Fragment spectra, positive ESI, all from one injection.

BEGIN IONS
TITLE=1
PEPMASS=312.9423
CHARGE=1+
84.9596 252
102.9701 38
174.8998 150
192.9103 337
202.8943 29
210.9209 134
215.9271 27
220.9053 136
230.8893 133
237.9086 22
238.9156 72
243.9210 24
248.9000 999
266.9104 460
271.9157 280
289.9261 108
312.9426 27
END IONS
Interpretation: Likely inorganic or metal-containing ion. (p = 0.80). Elutes at 12.8 min.

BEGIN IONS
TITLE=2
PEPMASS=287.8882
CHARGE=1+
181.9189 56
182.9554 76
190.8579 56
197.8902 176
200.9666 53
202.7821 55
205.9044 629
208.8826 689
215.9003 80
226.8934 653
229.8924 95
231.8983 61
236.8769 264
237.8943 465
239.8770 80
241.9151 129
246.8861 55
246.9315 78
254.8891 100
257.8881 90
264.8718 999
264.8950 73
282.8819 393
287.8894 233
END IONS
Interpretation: Likely inorganic or metal-containing ion. (p = 0.80). Elutes at 12.8 min.

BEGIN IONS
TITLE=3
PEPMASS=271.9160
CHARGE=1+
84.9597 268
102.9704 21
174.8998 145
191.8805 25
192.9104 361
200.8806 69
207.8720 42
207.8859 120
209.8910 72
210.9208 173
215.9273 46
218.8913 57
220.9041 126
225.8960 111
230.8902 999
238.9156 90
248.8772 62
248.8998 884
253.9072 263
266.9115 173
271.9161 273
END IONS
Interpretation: Likely inorganic or metal-containing ion. (p = 0.80). Elutes at 12.8 min.

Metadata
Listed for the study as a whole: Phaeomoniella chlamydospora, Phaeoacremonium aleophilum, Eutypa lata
MS platform: Q Exactive
Material: fungal culture extract
Dataset: Fungal Siderophores
Repository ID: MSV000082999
